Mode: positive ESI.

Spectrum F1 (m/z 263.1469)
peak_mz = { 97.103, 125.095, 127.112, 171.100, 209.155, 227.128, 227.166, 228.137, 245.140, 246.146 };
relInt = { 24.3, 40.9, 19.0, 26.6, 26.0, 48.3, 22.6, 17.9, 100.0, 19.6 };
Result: Tentative composition C8H19N6O4+. This spectrum alone may not be enough to confirm it. It comes off at 3.0 min.

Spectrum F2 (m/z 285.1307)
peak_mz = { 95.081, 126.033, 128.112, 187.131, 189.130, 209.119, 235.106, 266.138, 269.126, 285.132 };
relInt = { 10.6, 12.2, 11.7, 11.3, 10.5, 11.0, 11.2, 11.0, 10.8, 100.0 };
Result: Tentative composition C12H22NaO6+. This ion alone may not settle the call. It comes off at 3.0 min.

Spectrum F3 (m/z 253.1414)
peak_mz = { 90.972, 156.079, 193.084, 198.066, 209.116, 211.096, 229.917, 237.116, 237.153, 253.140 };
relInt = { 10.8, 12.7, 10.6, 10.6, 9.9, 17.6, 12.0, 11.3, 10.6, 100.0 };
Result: Tentative composition C12H22NaO4+. It comes off at 3.0 min.

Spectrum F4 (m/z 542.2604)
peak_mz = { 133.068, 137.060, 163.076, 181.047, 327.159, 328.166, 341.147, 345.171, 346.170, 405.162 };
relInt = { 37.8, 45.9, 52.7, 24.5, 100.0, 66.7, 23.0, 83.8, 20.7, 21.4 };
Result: Ion formula C26H40NO11+; adduct and structure open. It comes off at 3.1 min.

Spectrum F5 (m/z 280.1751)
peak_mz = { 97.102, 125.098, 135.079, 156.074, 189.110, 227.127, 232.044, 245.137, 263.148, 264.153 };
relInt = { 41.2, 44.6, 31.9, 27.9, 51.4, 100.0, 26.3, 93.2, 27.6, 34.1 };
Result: Tentative composition C12H26NO6+. A better scan would help confirm this. Much of the strong signal is not assigned to this ion. It comes off at 3.1 min.

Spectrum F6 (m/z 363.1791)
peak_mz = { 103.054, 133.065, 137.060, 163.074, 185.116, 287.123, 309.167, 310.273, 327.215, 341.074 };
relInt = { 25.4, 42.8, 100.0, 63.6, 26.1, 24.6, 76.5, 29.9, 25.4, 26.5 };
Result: Tentative composition C20H27O6+. A better scan would help confirm this. Much of the strong signal is not assigned to this ion. It comes off at 3.1 min.

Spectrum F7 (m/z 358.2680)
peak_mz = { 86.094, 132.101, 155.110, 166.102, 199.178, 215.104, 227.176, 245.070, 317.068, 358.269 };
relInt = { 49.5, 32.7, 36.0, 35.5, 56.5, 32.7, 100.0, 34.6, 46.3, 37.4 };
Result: No confident match or formula. It comes off at 3.1 min.

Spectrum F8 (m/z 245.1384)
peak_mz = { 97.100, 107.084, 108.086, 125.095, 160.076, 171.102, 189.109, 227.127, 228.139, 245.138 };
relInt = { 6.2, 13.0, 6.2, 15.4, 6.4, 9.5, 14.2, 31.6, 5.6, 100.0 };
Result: Ion formula C12H21O5+; adduct and structure open. It comes off at 3.1 min.

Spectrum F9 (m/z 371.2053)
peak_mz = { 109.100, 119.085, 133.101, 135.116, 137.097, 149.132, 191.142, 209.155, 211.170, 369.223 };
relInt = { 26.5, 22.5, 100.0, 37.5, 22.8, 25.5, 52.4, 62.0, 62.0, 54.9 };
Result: Ion formula C19H31O7+; adduct and structure open. A better scan would help confirm this. It comes off at 3.1 min.

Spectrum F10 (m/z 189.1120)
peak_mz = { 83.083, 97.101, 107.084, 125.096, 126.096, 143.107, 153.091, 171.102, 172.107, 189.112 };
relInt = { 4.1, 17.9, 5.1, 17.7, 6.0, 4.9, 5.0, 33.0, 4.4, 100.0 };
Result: [M+H]+ of C9H16O4; a weak lead is Azelaic acid, O=C(O)CCCCCCCC(=O)O or something close to it. Estimated probability 0.59. It comes off at 3.2 min.
Candidates for C9H16O4 [M+H]+, with the chance of each: Azelaic acid, O=C(O)CCCCCCCC(=O)O, p=32%; other, p=68%
Fragment ions: 97.101 C7H13+ (loss of C2H4O4); 125.096 C8H13O+ (loss of CH2O2 + H2O); 143.107 C8H15O2+ (loss of CH2O2); 153.091 C9H13O2+ (loss of 2 H2O); 171.102 C9H15O3+ (loss of H2O); 189.112 C9H17O4+ (precursor)

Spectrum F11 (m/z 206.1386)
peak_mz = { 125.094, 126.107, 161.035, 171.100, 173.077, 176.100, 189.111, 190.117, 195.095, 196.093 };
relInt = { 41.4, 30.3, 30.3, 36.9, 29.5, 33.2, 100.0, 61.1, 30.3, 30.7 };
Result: Tentative composition C9H20NO4+. Much of the strong signal is not assigned to this ion. It comes off at 3.2 min.

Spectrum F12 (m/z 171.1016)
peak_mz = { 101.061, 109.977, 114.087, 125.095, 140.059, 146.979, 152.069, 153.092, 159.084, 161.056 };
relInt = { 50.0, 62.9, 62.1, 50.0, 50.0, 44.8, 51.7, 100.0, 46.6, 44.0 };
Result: C9H15O3+; most likely C9H14O3 as [M+H]+. No structure assigned. Much of the strong signal is not assigned to this ion. It comes off at 3.2 min.

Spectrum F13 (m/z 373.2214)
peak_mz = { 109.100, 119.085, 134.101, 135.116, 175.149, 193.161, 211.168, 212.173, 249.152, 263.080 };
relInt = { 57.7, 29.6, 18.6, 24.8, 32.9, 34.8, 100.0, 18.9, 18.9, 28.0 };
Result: Ion formula C19H33O7+; adduct and structure open. A better scan would help confirm this. Much of the strong signal is not assigned to this ion. It comes off at 3.2 min.

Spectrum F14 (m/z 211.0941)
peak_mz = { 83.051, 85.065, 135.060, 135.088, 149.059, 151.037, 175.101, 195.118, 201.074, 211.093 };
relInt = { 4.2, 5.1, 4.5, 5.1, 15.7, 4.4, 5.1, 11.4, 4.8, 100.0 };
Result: Tentative composition C9H16NaO4+. It comes off at 3.2 min.

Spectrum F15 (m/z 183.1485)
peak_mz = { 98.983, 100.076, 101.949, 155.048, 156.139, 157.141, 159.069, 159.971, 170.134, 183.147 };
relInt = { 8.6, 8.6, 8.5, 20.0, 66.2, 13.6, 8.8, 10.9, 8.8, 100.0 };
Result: Fragments with one fitting formula: 156.139 C9H18NO+, 100.076 C5H10NO+. It comes off at 3.2 min.

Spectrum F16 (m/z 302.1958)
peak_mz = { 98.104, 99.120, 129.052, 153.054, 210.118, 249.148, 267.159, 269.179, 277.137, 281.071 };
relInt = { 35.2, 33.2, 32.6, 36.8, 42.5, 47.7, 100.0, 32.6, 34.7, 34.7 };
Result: Tentative composition C15H28NO5+. Much of the strong signal is not assigned to this ion. It comes off at 3.3 min.

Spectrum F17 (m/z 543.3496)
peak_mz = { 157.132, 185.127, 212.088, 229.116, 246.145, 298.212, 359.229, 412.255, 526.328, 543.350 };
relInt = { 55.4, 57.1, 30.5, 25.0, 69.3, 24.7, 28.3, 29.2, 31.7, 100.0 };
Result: Tentative composition C25H47N6O7+. Estimated probability 0.60. It comes off at 3.3 min.
Candidates for C25H46N6O7 [M+H]+, with the chance of each: CCC(C)C(NC(=O)C(C)N)C(=O)NC(C(=O)NC(C(=O)NC(CC(N)=O)C(=O)O)C(C)CC)C(C)CC (in silico), p=5%; CCC(C)C(NC(=O)C(C)NC(=O)C(NC(=O)C(N)CC(C)C)C(C)C)C(=O)NC(CCC(N)=O)C(=O)O, p=4%; CCC(N)C(=O)NC(C(=O)NC(C(=O)NC(CC(N)=O)C(=O)NC(CC(C)C)C(=O)O)C(C)CC)C(C)C (in silico), p=4%; other, p=87%
Fragment ions: 212.088 C5H14N3O6+; 246.145 C10H20N3O4+; 298.212 C15H28N3O3+; 359.229 C16H31N4O5+ (loss of C9H16N2O2); 412.255 C19H34N5O5+ (loss of C6H13NO2); 543.350 C25H47N6O7+ (precursor)

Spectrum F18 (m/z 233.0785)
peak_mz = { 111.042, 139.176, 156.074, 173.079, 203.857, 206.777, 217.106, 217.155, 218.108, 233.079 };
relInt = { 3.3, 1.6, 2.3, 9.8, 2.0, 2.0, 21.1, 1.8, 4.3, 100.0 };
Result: Ion formula C11H14NaO4+; adduct and structure open. Possibly formed in the source. It comes off at 3.3 min.

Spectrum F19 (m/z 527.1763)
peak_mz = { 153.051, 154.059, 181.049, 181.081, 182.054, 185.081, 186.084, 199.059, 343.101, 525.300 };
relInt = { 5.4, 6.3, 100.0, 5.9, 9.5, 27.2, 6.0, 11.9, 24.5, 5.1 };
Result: [M+H]+ of C24H30O13; a weak lead is COc1cc(C(=O)OCC2OC(Oc3cc(OC)c(OC)c(OC)c3)C(O)C(O)C2O)cc(OC)c1O or something close to it. Likely class: Tannins. Estimated probability 0.52. It comes off at 3.4 min.
Candidates for C24H30O13 [M+H]+, with the chance of each: COc1cc(C(=O)OCC2OC(Oc3cc(OC)c(OC)c(OC)c3)C(O)C(O)C2O)cc(OC)c1O, p=12%; COc1cc(OC)c(OC2OC(COC(=O)c3cc(OC)c(O)c(OC)c3)C(O)C(O)C2O)c(OC)c1 (in silico), p=4%; other, p=84%
Fragment ions: 181.049 C9H9O4+; 185.081 C9H13O4+; 199.059 C9H11O5+; 343.101 C15H19O9+ (loss of C9H12O4)

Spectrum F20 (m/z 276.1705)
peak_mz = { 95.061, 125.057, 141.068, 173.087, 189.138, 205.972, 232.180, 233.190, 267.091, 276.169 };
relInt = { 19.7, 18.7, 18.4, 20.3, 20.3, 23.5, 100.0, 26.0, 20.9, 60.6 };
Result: Losses from the precursor: CO2 to 232.180. It comes off at 3.4 min.

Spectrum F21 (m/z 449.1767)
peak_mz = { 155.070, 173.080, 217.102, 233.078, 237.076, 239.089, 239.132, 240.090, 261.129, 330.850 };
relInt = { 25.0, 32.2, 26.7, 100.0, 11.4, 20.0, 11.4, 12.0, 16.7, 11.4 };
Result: Fragments with one fitting formula: 155.070 C8H11O3+. It comes off at 3.4 min.

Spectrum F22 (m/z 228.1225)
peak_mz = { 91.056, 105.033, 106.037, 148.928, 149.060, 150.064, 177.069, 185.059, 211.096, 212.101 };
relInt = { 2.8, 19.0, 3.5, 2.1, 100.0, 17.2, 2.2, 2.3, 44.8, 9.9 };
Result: [M+NH4]+ of C11H14O4; best candidate, uncertain: 2-(2-Hydroxyethoxy)ethyl benzoate, O=C(OCCOCCO)c1ccccc1. Likely class: Benzene and substituted derivatives. A better scan would help confirm this. Estimated probability 0.69. It comes off at 3.4 min.
Candidates for C11H14O4 [M+NH4]+, with the chance of each: 2-(2-Hydroxyethoxy)ethyl benzoate, O=C(OCCOCCO)c1ccccc1, p=69%; other, p=31%
Fragment ions: 105.033 C7H5O+ (loss of C4H13NO3); 149.060 C9H9O2+ (loss of C2H9NO2); 211.096 C11H15O4+ (loss of NH3)

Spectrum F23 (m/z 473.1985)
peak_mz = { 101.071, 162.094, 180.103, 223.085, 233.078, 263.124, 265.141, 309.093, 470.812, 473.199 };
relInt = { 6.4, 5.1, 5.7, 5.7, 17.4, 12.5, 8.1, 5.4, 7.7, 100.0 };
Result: Fragments with one fitting formula: 101.071 C4H9N2O+. It comes off at 3.4 min.

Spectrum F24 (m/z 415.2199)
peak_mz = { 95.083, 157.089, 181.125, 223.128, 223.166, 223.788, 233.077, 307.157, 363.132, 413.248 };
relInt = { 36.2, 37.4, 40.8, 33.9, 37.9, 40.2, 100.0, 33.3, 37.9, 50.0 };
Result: No annotation. It comes off at 3.4 min.

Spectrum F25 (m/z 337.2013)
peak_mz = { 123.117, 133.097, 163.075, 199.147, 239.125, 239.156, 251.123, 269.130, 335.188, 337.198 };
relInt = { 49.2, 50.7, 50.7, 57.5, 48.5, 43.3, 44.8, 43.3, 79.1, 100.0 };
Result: Fragments with one fitting formula: 133.097 C5H13N2O2+, 123.117 C9H15+. It comes off at 3.4 min.

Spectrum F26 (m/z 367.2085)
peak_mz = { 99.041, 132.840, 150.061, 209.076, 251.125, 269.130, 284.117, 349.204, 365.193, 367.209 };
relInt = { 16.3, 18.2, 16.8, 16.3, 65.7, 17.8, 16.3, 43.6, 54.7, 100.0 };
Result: No annotation. It comes off at 3.5 min.

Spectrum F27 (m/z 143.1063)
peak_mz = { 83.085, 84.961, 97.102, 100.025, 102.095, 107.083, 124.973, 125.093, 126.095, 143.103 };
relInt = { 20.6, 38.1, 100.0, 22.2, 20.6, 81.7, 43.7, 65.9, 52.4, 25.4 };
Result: Ion formula C8H15O2+; adduct and structure open. A better scan would help confirm this. It comes off at 3.5 min.

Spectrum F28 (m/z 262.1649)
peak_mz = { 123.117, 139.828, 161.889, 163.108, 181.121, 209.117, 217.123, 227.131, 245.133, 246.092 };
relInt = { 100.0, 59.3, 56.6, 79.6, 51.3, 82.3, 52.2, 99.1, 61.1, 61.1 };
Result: Tentative composition C12H24NO5+. Much of the strong signal is not assigned to this ion. It comes off at 3.5 min.

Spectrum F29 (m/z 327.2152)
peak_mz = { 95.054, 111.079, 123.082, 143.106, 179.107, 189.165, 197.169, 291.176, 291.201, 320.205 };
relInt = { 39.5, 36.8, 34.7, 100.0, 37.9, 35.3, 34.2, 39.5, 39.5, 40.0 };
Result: Tentative composition C18H31O5+. A better scan would help confirm this. Much of the strong signal is not assigned to this ion. It comes off at 3.5 min.

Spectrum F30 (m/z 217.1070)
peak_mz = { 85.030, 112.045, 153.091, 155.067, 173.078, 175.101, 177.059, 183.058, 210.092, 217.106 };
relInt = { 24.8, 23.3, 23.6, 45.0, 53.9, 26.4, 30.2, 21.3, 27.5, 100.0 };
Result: Tentative composition C9H14N4NaO+. A better scan would help confirm this. Much of the strong signal is not assigned to this ion. It comes off at 3.5 min.

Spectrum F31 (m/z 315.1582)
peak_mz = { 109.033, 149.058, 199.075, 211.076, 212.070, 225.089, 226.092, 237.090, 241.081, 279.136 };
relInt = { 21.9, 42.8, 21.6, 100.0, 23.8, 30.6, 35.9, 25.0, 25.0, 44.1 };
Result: Ion formula C19H23O4+; adduct and structure open. A better scan would help confirm this. Much of the strong signal is not assigned to this ion. It comes off at 3.5 min.

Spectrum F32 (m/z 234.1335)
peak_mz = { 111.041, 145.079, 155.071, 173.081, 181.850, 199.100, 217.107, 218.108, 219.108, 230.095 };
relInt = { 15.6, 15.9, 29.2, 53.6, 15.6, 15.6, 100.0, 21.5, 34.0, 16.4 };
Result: Ion formula C10H20NO5+; adduct and structure open. It comes off at 3.6 min.

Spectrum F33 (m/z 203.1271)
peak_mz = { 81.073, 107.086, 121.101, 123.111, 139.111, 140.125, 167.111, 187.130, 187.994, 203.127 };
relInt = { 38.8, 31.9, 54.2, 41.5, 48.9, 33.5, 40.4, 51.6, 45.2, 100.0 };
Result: Ion formula C10H19O4+; adduct and structure open. A better scan would help confirm this. Much of the strong signal is not assigned to this ion. It comes off at 3.6 min.

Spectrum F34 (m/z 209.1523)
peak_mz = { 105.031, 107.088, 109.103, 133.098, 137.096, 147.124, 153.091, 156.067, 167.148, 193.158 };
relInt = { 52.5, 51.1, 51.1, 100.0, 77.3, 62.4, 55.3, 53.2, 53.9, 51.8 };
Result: Fragments with one fitting formula: 153.091 C9H13O2+, 137.096 C9H13O+. It comes off at 3.7 min.

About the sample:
Source: Homo sapiens
Acquired on: maXis
This injection: clinical group: psoriasis; material: skin swab; method: C18 reverse phase, ESI positive, maXis; extract: ethanol-water (1:1)
Title: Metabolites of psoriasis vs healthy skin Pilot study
